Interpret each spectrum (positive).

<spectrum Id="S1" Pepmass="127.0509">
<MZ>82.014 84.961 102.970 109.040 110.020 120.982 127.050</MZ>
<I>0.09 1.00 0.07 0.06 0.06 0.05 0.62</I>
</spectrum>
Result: Tentative composition C5H7N2O2+. This spectrum alone may not be enough to confirm it. Some main peaks are unassigned, so the spectrum may be mixed. RT = 0.7 min

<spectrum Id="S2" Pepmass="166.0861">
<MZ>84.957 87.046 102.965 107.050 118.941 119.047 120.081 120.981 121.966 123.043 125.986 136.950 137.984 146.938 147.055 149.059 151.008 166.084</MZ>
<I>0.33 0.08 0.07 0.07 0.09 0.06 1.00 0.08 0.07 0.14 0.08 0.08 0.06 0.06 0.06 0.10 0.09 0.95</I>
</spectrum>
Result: Losses from the precursor: CH2O2 to 120.081. Small ions: 120.081 C8H10N+. Commonly read as 120.081 (phenylalanine immonium), though other structures fit. RT = 1.1 min

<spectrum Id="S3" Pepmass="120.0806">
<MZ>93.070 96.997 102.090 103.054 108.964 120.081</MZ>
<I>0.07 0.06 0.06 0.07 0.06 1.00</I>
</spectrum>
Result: Ion formula C8H10N+; adduct and structure open. RT = 1.1 min

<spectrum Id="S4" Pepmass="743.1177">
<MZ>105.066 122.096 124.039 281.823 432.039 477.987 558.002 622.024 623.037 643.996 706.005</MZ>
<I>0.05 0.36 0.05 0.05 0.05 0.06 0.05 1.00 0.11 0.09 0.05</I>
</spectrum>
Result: Small ions: 122.096 C8H12N+, 105.066 C3H9N2O2+. RT = 1.6 min

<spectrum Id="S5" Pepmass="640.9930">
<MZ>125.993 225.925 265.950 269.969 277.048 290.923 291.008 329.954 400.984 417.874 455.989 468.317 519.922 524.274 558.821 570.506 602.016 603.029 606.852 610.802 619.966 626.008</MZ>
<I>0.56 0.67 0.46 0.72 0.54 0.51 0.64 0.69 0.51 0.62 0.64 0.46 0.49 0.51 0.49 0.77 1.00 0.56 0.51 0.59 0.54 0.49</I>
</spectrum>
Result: Likely inorganic or metal-containing ion. RT = 1.7 min

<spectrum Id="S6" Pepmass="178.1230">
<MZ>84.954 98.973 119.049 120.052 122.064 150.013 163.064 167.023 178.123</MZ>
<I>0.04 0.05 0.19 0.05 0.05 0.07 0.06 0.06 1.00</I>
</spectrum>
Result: Tentative composition C11H16NO+. RT = 1.8 min

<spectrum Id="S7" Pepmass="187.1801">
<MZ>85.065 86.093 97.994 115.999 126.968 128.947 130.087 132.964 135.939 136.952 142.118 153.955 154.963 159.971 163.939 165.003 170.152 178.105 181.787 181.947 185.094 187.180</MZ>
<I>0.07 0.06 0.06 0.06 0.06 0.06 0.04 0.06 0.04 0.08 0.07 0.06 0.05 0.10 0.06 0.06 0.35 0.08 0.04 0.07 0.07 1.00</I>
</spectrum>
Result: Tentative composition C10H23N2O+. This scan alone may not settle the call. RT = 2.1 min

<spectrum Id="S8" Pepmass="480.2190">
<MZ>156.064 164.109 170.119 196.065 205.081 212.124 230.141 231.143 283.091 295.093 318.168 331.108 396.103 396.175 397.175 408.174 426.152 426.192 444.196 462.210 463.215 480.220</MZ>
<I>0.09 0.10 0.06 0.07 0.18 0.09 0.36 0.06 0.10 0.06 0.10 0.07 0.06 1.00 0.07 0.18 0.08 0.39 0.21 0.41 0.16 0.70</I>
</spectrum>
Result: C19H34N3O11+; most likely C19H33N3O11 as [M+H]+. No structure assigned. RT = 2.1 min.
Structure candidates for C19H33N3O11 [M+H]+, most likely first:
- 0.12 CC(C)CC(NCC(=O)C(O)C(O)C(O)CO)C(=O)NC(CC(=O)O)C(=O)NC(C)C(=O)O (in silico)
- 0.88 not listed
Peak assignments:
- m/z 205.081 C7H13N2O5+
- m/z 212.124 C6H18N3O5+
- m/z 230.141 C14H18N2O+•
- m/z 396.175 C18H26N3O7+ (CH8O4 lost)
- m/z 408.174 C16H28N2O10+•
- m/z 444.196 C19H30N3O9+ (2 H2O lost)
- m/z 480.220 C19H34N3O11+ (precursor)

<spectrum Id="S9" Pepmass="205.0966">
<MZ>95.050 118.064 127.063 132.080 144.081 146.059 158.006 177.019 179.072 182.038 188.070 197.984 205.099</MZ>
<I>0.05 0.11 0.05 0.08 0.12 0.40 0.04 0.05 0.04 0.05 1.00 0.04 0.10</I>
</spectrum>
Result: Likely Tryptophan, NC(Cc1c[nH]c2ccccc12)C(=O)O (C11H12N2O2, [M+H]+). Likely class: Indoles and derivatives. RT = 2.2 min.
Structure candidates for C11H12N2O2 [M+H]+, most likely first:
- 0.81 Tryptophan, NC(Cc1c[nH]c2ccccc12)C(=O)O
- 0.19 not listed
Peak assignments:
- m/z 95.050 C6H7O+ (C5H6N2O lost)
- m/z 118.064 C8H8N+ (piece *c1c[nH]c2ccccc12)
- m/z 132.080 C9H10N+ (piece *Cc1c[nH]c2ccccc12)
- m/z 144.081 C10H10N+ (CH3NO2 lost)
- m/z 146.059 C9H8NO+ (C2H5NO lost)
- m/z 188.070 C11H10NO2+ (NH3 lost)
- m/z 205.099 C11H13N2O2+ (precursor)

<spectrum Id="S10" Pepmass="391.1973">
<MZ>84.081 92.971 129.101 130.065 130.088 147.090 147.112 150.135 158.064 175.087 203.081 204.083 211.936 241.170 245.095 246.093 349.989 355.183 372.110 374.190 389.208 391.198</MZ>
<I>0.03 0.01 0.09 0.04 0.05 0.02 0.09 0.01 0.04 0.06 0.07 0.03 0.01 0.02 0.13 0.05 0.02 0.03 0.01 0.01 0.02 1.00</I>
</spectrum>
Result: C19H27N4O5+; most likely C19H26N4O5 as [M+H]+. No structure assigned. This scan alone may not settle the call. RT = 2.3 min.
Structure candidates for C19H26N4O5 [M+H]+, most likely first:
- 0.11 NCCCCC(NC(=O)CC1NC(=O)C(Cc2ccccc2)NC1=O)C(=O)O (in silico)
- 0.89 not listed
Peak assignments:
- m/z 84.081 C5H10N+
- m/z 129.101 C6H13N2O+
- m/z 130.065 C9H8N+
- m/z 147.112 C6H15N2O2+
- m/z 175.087 C10H11N2O+
- m/z 203.081 C11H11N2O2+ (C8H16N2O3 lost)
- m/z 241.170 C16H21N2+ (C3H6N2O5 lost)
- m/z 245.095 C16H11N3+•
- m/z 391.198 C19H27N4O5+ (precursor)

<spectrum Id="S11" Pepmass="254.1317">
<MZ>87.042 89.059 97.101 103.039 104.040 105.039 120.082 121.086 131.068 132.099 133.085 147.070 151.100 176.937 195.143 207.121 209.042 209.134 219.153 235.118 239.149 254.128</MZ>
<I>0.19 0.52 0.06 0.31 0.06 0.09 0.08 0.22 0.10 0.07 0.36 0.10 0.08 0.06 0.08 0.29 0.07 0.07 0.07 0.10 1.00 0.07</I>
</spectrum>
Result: Probably not a sample metabolite as such: magnesium adduct ion, MgC8H21N3O3Na+. RT = 2.3 min

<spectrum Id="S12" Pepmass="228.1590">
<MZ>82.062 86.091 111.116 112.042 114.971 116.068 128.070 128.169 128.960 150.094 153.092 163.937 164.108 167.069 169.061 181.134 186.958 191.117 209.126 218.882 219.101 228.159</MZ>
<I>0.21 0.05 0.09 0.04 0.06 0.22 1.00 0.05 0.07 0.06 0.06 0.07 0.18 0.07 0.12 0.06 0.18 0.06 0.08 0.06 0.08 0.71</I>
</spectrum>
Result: C12H22NO3+; most likely C12H21NO3 as [M+H]+. No structure assigned. This scan alone may not settle the call. RT = 2.4 min.
Peak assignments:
- m/z 111.116 C8H15+ (C4H7NO3 lost)
- m/z 128.070 C6H10NO2+ (C6H12O lost)
- m/z 164.108 C10H14NO+ (C2H8O2 lost)
- m/z 228.159 C12H22NO3+ (precursor)

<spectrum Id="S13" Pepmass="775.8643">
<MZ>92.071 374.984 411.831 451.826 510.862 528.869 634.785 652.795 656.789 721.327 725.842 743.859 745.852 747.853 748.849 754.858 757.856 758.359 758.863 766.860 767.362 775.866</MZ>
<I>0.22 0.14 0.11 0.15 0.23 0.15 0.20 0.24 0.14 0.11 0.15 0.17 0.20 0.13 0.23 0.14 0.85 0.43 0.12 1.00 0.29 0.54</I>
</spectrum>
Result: Losses from the precursor: CH2O to 745.852. Small ions: 92.071 C3H10NO2+. RT = 2.4 min

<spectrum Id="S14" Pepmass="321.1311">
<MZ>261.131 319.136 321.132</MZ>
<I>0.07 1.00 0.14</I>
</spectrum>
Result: Tentative composition C15H22NaO6+. This ion alone may not settle the call. Some main peaks are unassigned, so the spectrum may be mixed. RT = 2.5 min

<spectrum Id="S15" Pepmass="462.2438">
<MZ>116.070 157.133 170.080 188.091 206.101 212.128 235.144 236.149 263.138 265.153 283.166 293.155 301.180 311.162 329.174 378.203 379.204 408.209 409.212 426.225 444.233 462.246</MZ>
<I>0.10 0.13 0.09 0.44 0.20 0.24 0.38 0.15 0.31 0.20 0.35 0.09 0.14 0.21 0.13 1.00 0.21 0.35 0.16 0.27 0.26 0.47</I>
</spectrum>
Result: C20H36N3O9+; most likely C20H35N3O9 as [M+H]+. No structure assigned. RT = 2.5 min.
Structure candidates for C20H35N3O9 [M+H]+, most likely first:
- 0.11 CC(C)CC(NC(=O)C(C)NCC(=O)C(O)C(O)C(O)CO)C(=O)N1CCCC1C(=O)O (in silico)
- 0.04 CCC(C)C(NC(=O)C(C)NCC(=O)C(O)C(O)C(O)CO)C(=O)N1CCCC1C(=O)O (in silico)
- 0.85 not listed
Peak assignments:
- m/z 116.070 C5H10NO2+
- m/z 157.133 C8H17N2O+
- m/z 188.091 C8H14NO4+
- m/z 206.101 C8H16NO5+
- m/z 212.128 C11H18NO3+
- m/z 235.144 C13H19N2O2+
- m/z 301.180 C19H25O3+ (CH11N3O6 lost)
- m/z 311.162 C18H21N3O2+•
- m/z 329.174 C18H23N3O3+•
- m/z 378.203 C19H28N3O5+ (CH8O4 lost)
- m/z 426.225 C20H32N3O7+ (2 H2O lost)
- m/z 444.233 C20H34N3O8+ (H2O lost)
- m/z 462.246 C20H36N3O9+ (precursor)

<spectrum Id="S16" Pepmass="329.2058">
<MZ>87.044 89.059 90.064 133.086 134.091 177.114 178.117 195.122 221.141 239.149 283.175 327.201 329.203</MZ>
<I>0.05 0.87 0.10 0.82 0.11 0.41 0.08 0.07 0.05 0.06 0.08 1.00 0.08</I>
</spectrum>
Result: Small ions: 133.086 C6H13O3+, 89.059 C4H9O2+, 87.044 C4H7O2+. Commonly read as 133.086 (polyethylene glycol unit), 89.059 (polyethylene glycol unit), though other structures fit. RT = 2.6 min

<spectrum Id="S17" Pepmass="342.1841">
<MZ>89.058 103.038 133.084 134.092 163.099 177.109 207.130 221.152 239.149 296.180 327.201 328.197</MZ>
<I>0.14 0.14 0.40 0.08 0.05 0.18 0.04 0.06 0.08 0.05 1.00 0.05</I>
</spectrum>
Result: Probably not a sample metabolite as such: magnesium adduct ion, MgC18H28N3S+. RT = 2.6 min

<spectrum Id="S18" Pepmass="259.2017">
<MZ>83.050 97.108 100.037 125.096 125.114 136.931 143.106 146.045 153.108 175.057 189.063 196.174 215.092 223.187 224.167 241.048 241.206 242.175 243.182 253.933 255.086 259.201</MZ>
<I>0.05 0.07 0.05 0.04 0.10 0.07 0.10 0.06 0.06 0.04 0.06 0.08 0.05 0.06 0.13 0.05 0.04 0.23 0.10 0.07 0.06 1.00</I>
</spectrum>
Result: Tentative composition C13H27N2O3+. RT = 2.7 min

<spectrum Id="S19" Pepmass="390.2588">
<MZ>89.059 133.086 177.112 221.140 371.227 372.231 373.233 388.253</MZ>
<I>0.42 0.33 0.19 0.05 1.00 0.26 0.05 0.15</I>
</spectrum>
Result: Small ions: 133.086 C6H13O3+, 89.059 C4H9O2+. Commonly read as 133.086 (polyethylene glycol unit), 89.059 (polyethylene glycol unit), though other structures fit. RT = 2.7 min

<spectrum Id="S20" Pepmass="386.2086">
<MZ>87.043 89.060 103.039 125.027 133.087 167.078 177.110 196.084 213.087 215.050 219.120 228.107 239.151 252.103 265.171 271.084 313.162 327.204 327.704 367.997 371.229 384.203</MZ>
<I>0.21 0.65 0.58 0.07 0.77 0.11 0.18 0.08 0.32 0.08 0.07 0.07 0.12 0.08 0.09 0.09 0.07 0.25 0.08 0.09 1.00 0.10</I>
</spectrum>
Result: Small ions: 103.039 C4H7O3+, 89.060 C4H9O2+, 87.043 C4H7O2+. Commonly read as 89.060 (polyethylene glycol unit), though other structures fit. RT = 2.7 min

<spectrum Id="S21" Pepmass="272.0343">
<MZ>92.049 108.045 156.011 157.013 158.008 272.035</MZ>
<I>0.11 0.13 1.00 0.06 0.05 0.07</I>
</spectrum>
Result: [M+H]+ of C9H10N4O2S2; best candidate, uncertain: sulfamethizole, Cc1nnc(NS(=O)(=O)c2ccc(N)cc2)s1. What was isolated is the M+1 isotope of that ion. RT = 2.8 min

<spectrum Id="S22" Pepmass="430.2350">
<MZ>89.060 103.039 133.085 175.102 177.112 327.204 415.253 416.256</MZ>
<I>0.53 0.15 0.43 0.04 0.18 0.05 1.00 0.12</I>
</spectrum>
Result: Small ions: 103.039 C4H7O3+, 89.060 C4H9O2+. Commonly read as 89.060 (polyethylene glycol unit), though other structures fit. RT = 2.8 min

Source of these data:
Organism: Homo sapiens
Mass spectrometer: maXis impact HD
Study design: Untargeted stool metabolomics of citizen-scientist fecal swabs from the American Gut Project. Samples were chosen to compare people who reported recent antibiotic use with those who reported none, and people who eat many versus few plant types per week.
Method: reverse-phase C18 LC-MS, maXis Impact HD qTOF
Material: stool (fecal swab)
Extract: 90% ethanol-water
Data set: American Gut Phase 1 - Metabolomics
Tags: human, stool, fecal, metabolome
Accession: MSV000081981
